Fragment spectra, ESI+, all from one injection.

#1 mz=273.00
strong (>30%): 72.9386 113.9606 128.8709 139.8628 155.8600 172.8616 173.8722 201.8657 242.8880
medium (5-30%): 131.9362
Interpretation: Likely inorganic or metal-containing ion. A better scan would help confirm this. Elutes at 1184 s.

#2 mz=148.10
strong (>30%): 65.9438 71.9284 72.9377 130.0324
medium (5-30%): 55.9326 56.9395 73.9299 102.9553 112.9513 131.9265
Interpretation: Likely inorganic or metal-containing ion. Elutes at 1184 s.

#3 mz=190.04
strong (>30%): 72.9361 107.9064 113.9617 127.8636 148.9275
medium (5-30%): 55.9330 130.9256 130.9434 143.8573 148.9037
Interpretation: Likely inorganic or metal-containing ion. Elutes at 1184 s.

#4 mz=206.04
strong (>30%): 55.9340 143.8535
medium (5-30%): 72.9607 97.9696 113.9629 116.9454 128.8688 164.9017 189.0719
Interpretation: Likely inorganic or metal-containing ion. Elutes at 1187 s.

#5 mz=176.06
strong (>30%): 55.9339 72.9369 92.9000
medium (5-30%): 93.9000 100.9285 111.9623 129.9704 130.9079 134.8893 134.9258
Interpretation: Likely inorganic or metal-containing ion. Elutes at 1184 s.

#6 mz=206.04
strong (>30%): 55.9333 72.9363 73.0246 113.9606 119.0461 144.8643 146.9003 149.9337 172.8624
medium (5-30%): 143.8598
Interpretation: Likely inorganic or metal-containing ion. A better scan would help confirm this. Elutes at 1184 s.

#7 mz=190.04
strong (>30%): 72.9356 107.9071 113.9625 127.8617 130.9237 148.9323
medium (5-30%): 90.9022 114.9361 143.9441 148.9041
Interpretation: Likely inorganic or metal-containing ion. Elutes at 1187 s.

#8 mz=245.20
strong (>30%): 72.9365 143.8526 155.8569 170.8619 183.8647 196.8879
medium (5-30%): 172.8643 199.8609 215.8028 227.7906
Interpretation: Likely inorganic or metal-containing ion. A better scan would help confirm this. Elutes at 1186 s.

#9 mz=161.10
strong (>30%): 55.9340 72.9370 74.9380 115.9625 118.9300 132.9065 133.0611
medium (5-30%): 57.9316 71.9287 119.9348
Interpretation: Likely inorganic or metal-containing ion. Elutes at 1185 s.

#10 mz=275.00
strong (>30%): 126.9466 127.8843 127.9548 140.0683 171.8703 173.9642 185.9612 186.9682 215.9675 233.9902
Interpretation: Likely inorganic or metal-containing ion. A better scan would help confirm this. Elutes at 1183 s.

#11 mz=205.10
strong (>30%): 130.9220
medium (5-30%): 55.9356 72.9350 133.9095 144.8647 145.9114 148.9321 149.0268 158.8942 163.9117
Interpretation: Likely inorganic or metal-containing ion. Elutes at 1185 s.

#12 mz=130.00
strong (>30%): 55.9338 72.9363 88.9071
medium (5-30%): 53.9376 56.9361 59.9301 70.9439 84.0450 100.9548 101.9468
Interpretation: Likely inorganic or metal-containing ion. Elutes at 1185 s.

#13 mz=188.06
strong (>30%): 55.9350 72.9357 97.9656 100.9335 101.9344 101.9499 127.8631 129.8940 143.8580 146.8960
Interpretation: Likely inorganic or metal-containing ion. A better scan would help confirm this. Elutes at 1184 s.

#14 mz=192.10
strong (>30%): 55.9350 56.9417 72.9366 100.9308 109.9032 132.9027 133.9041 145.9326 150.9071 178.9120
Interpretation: Likely inorganic or metal-containing ion. Elutes at 1185 s.

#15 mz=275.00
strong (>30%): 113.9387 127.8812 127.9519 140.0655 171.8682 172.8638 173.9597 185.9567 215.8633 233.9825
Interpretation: Likely inorganic or metal-containing ion. A better scan would help confirm this. Elutes at 1186 s.

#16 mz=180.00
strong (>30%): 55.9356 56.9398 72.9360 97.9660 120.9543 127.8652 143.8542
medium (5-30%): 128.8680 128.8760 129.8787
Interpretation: Likely inorganic or metal-containing ion. Elutes at 1188 s.

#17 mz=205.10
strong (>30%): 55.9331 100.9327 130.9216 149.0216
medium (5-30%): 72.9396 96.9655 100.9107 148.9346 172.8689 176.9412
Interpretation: Likely inorganic or metal-containing ion. Elutes at 1188 s.

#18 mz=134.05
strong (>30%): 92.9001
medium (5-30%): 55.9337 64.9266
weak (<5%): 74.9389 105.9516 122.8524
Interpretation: Likely inorganic or metal-containing ion. Elutes at 1187 s.

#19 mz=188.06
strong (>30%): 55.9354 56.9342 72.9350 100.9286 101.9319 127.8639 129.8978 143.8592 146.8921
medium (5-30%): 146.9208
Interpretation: Likely inorganic or metal-containing ion. A better scan would help confirm this. Elutes at 1187 s.

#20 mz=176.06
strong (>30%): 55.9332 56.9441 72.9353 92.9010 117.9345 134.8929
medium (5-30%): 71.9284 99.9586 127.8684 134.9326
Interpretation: Likely inorganic or metal-containing ion. Elutes at 1186 s.

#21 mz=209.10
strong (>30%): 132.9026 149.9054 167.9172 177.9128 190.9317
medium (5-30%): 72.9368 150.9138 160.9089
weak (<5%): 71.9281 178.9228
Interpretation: Likely inorganic or metal-containing ion. Elutes at 1186 s.

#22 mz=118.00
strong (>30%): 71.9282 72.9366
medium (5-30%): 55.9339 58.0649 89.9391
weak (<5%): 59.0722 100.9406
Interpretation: Likely inorganic or metal-containing ion. Elutes at 1188 s.

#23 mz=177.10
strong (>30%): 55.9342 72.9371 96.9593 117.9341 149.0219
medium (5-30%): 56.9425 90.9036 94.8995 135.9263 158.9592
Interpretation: Likely inorganic or metal-containing ion. Elutes at 1188 s.

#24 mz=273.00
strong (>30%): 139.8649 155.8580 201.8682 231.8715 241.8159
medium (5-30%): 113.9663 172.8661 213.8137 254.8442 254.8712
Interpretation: Likely inorganic or metal-containing ion. A better scan would help confirm this. Elutes at 1186 s.

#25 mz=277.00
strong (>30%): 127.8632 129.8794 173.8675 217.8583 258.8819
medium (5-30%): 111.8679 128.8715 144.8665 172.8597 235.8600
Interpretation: Likely inorganic or metal-containing ion. Elutes at 1188 s.

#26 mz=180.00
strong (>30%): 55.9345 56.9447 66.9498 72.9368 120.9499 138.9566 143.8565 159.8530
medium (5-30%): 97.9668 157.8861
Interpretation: Likely inorganic or metal-containing ion. Elutes at 1186 s.

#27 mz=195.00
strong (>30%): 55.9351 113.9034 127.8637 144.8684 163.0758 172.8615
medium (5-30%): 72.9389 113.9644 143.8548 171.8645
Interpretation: Likely inorganic or metal-containing ion. Elutes at 1186 s.

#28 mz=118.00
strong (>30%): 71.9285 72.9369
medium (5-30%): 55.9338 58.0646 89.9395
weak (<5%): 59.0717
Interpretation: Likely inorganic or metal-containing ion. Elutes at 1185 s.

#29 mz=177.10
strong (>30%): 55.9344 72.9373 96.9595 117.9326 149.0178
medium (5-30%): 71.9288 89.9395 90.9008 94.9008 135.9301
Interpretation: Likely inorganic or metal-containing ion. Elutes at 1185 s.

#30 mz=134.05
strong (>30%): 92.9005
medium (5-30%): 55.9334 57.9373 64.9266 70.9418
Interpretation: Likely inorganic or metal-containing ion. Elutes at 1184 s.

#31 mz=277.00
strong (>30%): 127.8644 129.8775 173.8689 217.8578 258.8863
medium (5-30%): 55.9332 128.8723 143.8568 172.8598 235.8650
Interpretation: Likely inorganic or metal-containing ion. Elutes at 1185 s.

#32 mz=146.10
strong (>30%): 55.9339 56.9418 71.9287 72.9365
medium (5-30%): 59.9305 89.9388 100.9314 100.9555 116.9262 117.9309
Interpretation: Likely inorganic or metal-containing ion. Elutes at 1185 s.

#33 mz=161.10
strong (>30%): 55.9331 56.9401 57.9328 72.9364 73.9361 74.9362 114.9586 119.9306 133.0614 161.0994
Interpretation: Likely inorganic or metal-containing ion. Elutes at 1188 s.

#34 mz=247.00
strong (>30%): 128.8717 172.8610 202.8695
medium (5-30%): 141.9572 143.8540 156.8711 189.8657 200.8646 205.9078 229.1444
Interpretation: Likely inorganic or metal-containing ion. Elutes at 1186 s.

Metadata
Organism: Mus musculus
MS platform: ABI Sciex 5600 TripleTOF
This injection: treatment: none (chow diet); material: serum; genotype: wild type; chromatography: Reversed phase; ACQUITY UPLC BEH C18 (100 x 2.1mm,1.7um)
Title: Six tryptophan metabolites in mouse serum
